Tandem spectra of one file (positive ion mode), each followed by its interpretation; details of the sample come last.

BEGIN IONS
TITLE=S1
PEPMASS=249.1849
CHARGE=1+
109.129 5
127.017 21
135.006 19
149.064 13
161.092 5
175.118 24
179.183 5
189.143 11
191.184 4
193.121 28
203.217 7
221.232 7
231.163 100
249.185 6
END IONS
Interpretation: Ion formula C16H25O2+; adduct and structure open. A better scan would help confirm this. Much of the strong signal is not assigned to this ion. Retention 520 s.

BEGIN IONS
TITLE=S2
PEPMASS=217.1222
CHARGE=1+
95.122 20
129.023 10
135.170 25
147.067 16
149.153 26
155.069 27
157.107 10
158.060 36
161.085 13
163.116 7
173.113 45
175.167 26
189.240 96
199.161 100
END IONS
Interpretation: Ion formula C14H17O2+; adduct and structure open. A better scan would help confirm this. Much of the strong signal is not assigned to this ion. Retention 524 s.

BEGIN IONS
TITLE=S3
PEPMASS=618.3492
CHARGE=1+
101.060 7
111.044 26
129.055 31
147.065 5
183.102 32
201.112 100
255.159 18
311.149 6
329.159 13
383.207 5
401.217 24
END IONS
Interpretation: [M+NH4]+ of C30H48O12, probably (AA-BD)3 cyclic, O=C1CCCCC(=O)OCCCCOC(=O)CCCCC(=O)OCCCCOC(=O)CCCCC(=O)OCCCCO1. Likely class: Carboxylic acids and derivatives. Retention 534 s.
Candidates for C30H48O12 [M+NH4]+, with the chance of each: (AA-BD)3 cyclic, O=C1CCCCC(=O)OCCCCOC(=O)CCCCC(=O)OCCCCOC(=O)CCCCC(=O)OCCCCO1 0.82 | none of these 0.18
Peak formulas, by exact mass: m/z 101.060 C5H9O2+ | m/z 111.044 C6H7O2+ | m/z 129.055 C6H9O3+ | m/z 147.065 C6H11O4+ | m/z 183.102 C10H15O3+ | m/z 201.112 C10H17O4+ | m/z 255.159 C14H23O4+ | m/z 311.149 C16H23O6+ | m/z 329.159 C16H25O7+ | m/z 383.207 C20H31O7+ | m/z 401.217 C20H33O8+

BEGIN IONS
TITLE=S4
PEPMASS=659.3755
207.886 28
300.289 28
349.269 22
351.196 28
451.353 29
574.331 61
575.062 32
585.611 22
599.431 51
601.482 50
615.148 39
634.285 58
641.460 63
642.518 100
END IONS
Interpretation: Ion formula C32H55N2O12+; adduct and structure open. This ion alone may not settle the call. Much of the strong signal is not assigned to this ion. Retention 537 s.

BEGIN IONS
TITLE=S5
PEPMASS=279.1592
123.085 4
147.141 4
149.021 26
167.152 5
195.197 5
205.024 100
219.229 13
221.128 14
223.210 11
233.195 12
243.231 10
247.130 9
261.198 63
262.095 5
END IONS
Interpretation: Ion formula C16H23O4+; adduct and structure open. A better scan would help confirm this. Much of the strong signal is not assigned to this ion. Retention 542 s.

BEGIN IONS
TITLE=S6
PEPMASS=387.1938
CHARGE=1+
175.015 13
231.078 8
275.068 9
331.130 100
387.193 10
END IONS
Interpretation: Neutral losses: C4H8 to 331.130. Tentative formulas, best first: C19H32O6P+ (score 0.16, explains 100%). Retention 546 s.

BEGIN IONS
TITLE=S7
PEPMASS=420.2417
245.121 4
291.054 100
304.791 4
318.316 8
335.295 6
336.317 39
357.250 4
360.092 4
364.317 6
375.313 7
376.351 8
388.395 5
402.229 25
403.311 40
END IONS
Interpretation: Ion formula C20H38NO6S+; adduct and structure open. A better scan would help confirm this. Much of the strong signal is not assigned to this ion. Retention 550 s.

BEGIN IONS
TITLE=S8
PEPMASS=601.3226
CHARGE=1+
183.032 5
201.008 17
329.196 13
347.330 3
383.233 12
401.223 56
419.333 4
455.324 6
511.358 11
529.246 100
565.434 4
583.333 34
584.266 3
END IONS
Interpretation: Ion formula C30H49O12+; adduct and structure open. A better scan would help confirm this. Much of the strong signal is not assigned to this ion. Retention 551 s.

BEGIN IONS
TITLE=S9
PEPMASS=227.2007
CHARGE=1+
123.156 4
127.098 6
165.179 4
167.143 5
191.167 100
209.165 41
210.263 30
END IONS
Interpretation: Ion formula C14H27O2+; adduct and structure open. A better scan would help confirm this. Much of the strong signal is not assigned to this ion. Retention 558 s.

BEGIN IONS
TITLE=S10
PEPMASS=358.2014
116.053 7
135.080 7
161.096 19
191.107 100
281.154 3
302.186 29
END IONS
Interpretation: [M+NH4]+ of C21H24O4, probably Bisphenol A diglycidyl ether, CC(C)(c1ccc(OCC2CO2)cc1)c1ccc(OCC2CO2)cc1. Likely class: Benzene and substituted derivatives. Retention 558 s.
Candidates for C21H24O4 [M+NH4]+, with the chance of each: Bisphenol A diglycidyl ether, CC(C)(c1ccc(OCC2CO2)cc1)c1ccc(OCC2CO2)cc1 0.86 | CC(C)(c1ccc(OCC2CO2)cc1)c1ccc(OC2COC2)cc1 0.03 | none of these 0.11
Peak formulas, by exact mass: m/z 135.080 C9H11O+ | m/z 161.096 C11H13O+ (loss of C10H15NO3) | m/z 191.107 C12H15O2+ (*C(C)(C)c1ccc(OCC2CO2)cc1)

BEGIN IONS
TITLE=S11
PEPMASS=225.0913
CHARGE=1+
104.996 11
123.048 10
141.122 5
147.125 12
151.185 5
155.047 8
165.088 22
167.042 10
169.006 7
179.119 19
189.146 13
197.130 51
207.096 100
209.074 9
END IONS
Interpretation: Ion formula C15H13O2+; adduct and structure open. A better scan would help confirm this. Much of the strong signal is not assigned to this ion. Retention 563 s.

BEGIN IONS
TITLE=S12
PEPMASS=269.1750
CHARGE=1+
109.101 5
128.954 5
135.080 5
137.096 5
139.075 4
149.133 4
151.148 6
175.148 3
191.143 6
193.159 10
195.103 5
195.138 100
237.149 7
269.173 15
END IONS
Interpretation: Likely formula C15H24O4 ([M+H]+, ion C15H25O4+). Retention 563 s.
Peak formulas, by exact mass: m/z 109.101 C8H13+ (loss of C7H12O4) | m/z 135.080 C9H11O+ (loss of C6H14O3) | m/z 137.096 C9H13O+ (loss of C6H12O3) | m/z 139.075 C8H11O2+ (loss of C7H14O2) | m/z 149.133 C11H17+ (loss of C4H8O4) | m/z 151.148 C11H19+ (loss of C4H6O4) | m/z 191.143 C13H19O+ (loss of C2H6O3) | m/z 193.159 C13H21O+ (loss of C2H4O3) | m/z 195.138 C12H19O2+ (loss of C3H6O2) | m/z 237.149 C14H21O3+ (loss of CH4O) | m/z 269.173 precursor

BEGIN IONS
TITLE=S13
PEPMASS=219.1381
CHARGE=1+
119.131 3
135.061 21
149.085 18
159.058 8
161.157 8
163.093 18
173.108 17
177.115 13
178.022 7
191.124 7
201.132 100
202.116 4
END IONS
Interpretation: Ion formula C14H19O2+; adduct and structure open. A better scan would help confirm this. Much of the strong signal is not assigned to this ion. Retention 572 s.

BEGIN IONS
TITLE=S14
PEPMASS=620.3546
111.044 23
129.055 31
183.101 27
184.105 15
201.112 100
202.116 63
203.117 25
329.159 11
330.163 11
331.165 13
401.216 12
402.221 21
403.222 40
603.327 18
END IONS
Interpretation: Neutral losses: NH3 to 603.327. Small ions: 129.055 C6H9O3+, 111.044 C6H7O2+. Retention 572 s.

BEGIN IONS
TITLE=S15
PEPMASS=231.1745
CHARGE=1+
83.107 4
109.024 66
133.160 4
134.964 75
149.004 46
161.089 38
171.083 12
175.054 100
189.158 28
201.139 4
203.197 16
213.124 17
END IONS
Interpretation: Ion formula C16H23O+; adduct and structure open. A better scan would help confirm this. Much of the strong signal is not assigned to this ion. Retention 579 s.

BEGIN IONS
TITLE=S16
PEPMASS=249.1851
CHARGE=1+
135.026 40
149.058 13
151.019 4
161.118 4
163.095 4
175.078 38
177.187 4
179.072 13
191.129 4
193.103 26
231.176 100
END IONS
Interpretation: Ion formula C16H25O2+; adduct and structure open. A better scan would help confirm this. Much of the strong signal is not assigned to this ion. Retention 581 s.

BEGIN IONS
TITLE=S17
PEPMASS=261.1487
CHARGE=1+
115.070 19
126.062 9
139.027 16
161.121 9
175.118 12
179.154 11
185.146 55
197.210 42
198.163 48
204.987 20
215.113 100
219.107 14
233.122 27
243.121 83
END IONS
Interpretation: Ion formula C16H21O3+; adduct and structure open. A better scan would help confirm this. Much of the strong signal is not assigned to this ion. Retention 585 s.

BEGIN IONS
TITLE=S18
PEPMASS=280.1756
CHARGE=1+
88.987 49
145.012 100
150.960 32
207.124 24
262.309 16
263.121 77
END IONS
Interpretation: Best ion formula, uncertain: C12H26NO6+. This ion alone may not settle the call. Retention 598 s.

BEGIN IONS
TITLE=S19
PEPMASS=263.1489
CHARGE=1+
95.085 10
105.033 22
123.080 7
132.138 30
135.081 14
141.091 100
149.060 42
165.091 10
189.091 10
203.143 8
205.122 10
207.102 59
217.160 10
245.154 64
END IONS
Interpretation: Likely formula C12H22O6 ([M+H]+, ion C12H23O6+). This ion alone may not settle the call. Retention 600 s.
Peak formulas, by exact mass: m/z 95.085 C7H11+ (loss of C5H12O6) | m/z 105.033 C7H5O+ (loss of C5H18O5) | m/z 123.080 C8H11O+ (loss of C4H12O5) | m/z 135.081 C9H11O+ (loss of C3H12O5) | m/z 141.091 C8H13O2+ (loss of C4H10O4) | m/z 149.060 C9H9O2+ (loss of C3H14O4) | m/z 165.091 C10H13O2+ (loss of C2H10O4)

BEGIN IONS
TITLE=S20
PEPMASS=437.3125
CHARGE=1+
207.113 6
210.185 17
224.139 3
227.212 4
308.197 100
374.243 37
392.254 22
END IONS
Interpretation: Neutral losses: C2H7N to 392.254. Tentative formulas, best first: C23H41N4O4+ (score 0.62, explains 100%). If right, neutral C23H40N4O4, [M+H]+. Under C23H41N4O4+: peaks explained: 392.254 C21H34N3O4+, 374.243 C21H32N3O3+, 308.197 C16H26N3O3+, 210.185 C13H24NO+, 207.113 C11H15N2O2+. Retention 602 s.

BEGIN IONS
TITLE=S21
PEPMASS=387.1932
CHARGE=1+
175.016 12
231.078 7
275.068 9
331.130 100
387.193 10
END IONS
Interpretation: Neutral losses: C4H8 to 331.130. Tentative formulas, best first: C19H32O6P+ (score 0.54, explains 100%); C24H28NaO3+ (score 0.09, explains 100%). Under C19H32O6P+: assigned ions: 331.130 C15H24O6P+, 275.068 C11H16O6P+, 231.078 C10H16O4P+, 175.016 C6H8O4P+. Retention 609 s.

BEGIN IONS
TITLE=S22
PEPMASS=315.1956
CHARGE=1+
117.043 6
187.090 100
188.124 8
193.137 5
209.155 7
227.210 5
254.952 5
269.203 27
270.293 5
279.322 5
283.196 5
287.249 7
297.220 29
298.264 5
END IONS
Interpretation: Ion formula C20H27O3+; adduct and structure open. A better scan would help confirm this. Much of the strong signal is not assigned to this ion. Retention 612 s.

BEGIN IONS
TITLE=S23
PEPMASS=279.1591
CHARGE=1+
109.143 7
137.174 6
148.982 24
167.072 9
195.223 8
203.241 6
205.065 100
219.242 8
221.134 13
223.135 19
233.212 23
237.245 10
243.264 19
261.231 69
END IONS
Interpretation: Ion formula C16H23O4+; adduct and structure open. A better scan would help confirm this. Much of the strong signal is not assigned to this ion. Retention 614 s.

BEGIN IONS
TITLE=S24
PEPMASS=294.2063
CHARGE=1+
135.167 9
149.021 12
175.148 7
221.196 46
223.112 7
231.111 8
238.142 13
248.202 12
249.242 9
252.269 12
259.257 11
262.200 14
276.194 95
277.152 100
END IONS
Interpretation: Likely formula C17H27NO3 ([M+H]+, ion C17H28NO3+). Much of the strong signal is not assigned to this ion. Retention 619 s.

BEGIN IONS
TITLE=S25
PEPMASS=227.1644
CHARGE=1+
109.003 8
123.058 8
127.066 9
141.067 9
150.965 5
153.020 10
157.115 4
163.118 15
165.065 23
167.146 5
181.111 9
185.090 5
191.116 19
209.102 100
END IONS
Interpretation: Ion formula C13H23O3+; adduct and structure open. A better scan would help confirm this. Much of the strong signal is not assigned to this ion. Retention 621 s.

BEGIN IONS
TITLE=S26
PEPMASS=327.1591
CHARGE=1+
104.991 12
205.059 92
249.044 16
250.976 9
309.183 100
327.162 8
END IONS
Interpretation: Ion formula C20H23O4+; adduct and structure open. A better scan would help confirm this. Much of the strong signal is not assigned to this ion. Retention 628 s.

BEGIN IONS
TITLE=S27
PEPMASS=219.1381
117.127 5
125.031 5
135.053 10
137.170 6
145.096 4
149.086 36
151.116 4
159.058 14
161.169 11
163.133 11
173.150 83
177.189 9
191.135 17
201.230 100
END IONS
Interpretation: Best ion formula, uncertain: C14H19O2+. A better scan would help confirm this. Much of the strong signal is not assigned to this ion. Retention 634 s.

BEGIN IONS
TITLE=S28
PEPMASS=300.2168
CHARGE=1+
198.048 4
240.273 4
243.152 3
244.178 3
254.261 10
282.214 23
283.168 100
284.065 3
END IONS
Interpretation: Ion formula C16H30NO4+; adduct and structure open. A better scan would help confirm this. Much of the strong signal is not assigned to this ion. Retention 637 s.

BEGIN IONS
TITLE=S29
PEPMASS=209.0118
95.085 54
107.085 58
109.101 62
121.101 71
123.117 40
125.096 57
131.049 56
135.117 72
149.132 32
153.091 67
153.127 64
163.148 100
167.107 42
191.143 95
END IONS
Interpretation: Not annotated. Retention 638 s.

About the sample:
Species: Homo sapiens
MS platform: LTQ Orbitrap Velos
Preparation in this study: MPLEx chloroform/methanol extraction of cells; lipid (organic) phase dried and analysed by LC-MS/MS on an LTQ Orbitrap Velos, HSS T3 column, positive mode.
Sample: material: primary lung fibroblasts; treatment: mock infection (no virus); method: lipidomics LC-MS/MS, positive mode, HSS T3, LTQ Orbitrap Velos; time: 36 h
Data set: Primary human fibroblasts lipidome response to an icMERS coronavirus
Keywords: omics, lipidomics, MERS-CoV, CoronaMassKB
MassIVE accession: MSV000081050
